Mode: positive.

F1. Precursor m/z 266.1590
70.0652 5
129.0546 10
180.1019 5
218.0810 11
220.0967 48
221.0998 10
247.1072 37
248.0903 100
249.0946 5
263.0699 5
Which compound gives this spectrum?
Tentative composition C11H24NO6+. Another ion of the same compound would help confirm this. Much of the strong signal is not assigned to this ion. Observed at 148 s.

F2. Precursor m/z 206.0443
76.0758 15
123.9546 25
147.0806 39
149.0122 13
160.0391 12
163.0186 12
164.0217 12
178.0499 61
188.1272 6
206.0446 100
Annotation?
C10H8NO4+; most likely C10H7NO4 as [M+H]+. No structure assigned. Observed at 150 s.

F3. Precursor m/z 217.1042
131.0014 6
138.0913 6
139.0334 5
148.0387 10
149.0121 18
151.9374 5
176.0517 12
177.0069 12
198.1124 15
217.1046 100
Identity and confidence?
Tentative composition C8H18NaO5+. Another ion of the same compound would help confirm this. Observed at 147 s.

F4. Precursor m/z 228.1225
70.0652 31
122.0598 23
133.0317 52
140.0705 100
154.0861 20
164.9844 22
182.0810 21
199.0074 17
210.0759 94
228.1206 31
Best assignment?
Tentative composition C11H18NO4+. This scan alone may not settle the call. Observed at 147 s.

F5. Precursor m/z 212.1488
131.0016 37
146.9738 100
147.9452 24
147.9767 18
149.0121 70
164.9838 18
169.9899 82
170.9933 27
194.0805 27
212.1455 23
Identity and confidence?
No confident formula. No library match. Observed at 145 s.

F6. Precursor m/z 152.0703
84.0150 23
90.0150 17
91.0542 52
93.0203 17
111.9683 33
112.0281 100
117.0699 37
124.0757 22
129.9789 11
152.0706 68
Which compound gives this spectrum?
Tentative composition C8H10NO2+. This scan alone may not settle the call. Much of the strong signal is not assigned to this ion. Observed at 149 s.

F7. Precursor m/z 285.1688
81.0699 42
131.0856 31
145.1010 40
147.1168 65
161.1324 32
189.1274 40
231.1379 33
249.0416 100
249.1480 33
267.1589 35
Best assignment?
C15H25O5+; most likely C15H24O5 as [M+H]+. No structure assigned. Estimated probability 0.93. Observed at 145 s.
Annotated peaks: 81.0699 C6H9+; 131.0856 C10H11+; 145.1010 C11H13+; 147.1168 C11H15+; 161.1324 C12H17+; 189.1274 C13H17O+; 231.1379 C15H19O2+; 249.1480 C15H21O3+; 267.1589 C15H23O4+

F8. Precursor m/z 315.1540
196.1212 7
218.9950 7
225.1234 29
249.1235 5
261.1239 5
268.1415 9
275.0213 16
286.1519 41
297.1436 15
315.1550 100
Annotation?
C14H23N2O6+; most likely C14H22N2O6 as [M+H]+. No structure assigned. Estimated probability 0.87. Observed at 147 s.
Annotated peaks: 196.1212 C10H16N2O2+•; 225.1234 C11H17N2O3+; 249.1235 C13H17N2O3+; 261.1239 C14H17N2O3+; 268.1415 C13H20N2O4+•; 286.1519 C13H22N2O5+•; 297.1436 C14H21N2O5+; 315.1550 precursor

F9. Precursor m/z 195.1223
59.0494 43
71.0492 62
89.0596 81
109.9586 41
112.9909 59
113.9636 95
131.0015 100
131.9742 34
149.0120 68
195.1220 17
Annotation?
Tentative composition C8H19O5+. Much of the strong signal is not assigned to this ion. Observed at 149 s.

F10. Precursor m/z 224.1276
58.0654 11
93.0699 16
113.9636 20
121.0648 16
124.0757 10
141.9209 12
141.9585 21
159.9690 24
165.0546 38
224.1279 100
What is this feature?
Tentative composition C12H18NO3+. This scan alone may not settle the call. Observed at 149 s.

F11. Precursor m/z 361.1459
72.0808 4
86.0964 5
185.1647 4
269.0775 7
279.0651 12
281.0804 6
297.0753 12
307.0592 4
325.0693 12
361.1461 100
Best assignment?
Small ions: 86.0964 C5H12N+, 72.0808 C4H10N+. Often a marker: 86.0964 (leucine or isoleucine immonium); isomers are possible. No confident formula. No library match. Observed at 149 s.

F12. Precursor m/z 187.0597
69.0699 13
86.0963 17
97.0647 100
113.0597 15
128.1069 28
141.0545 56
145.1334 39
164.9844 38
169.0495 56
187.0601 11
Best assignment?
Precursor loses H2O to 169.0495, CH2O2 to 141.0545, C2H2O3 to 113.0597. Small ions: 169.0495 C8H9O4+, 141.0545 C7H9O3+, 113.0597 C6H9O2+, 97.0647 C6H9O+, 69.0699 C5H9+. No confident formula. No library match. Observed at 150 s.

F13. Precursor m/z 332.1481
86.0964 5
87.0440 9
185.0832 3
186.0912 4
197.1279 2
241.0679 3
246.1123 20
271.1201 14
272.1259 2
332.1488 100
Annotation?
Tentative composition C18H22NO5+. This scan alone may not settle the call. Estimated probability 0.81. Observed at 142 s.
Annotated peaks: 86.0964 C5H12N+; 87.0440 C4H7O2+; 185.0832 C12H11NO+•; 186.0912 C12H12NO+; 246.1123 C14H16NO3+; 271.1201 C16H17NO3+•; 332.1488 precursor

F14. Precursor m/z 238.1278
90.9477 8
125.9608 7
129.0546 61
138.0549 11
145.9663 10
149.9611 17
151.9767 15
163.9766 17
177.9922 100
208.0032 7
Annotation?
Tentative composition C9H20NO6+. Another ion of the same compound would help confirm this. Much of the strong signal is not assigned to this ion. Observed at 148 s.

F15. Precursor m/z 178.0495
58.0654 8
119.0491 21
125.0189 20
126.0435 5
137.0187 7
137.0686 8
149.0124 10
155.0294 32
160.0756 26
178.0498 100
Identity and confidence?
Ion formula C9H8NO3+; adduct and structure open. May be an in-source fragment. Observed at 145 s.

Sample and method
Organism or sample type: Equus quagga boehmi
Instrument: Q Exactive
Study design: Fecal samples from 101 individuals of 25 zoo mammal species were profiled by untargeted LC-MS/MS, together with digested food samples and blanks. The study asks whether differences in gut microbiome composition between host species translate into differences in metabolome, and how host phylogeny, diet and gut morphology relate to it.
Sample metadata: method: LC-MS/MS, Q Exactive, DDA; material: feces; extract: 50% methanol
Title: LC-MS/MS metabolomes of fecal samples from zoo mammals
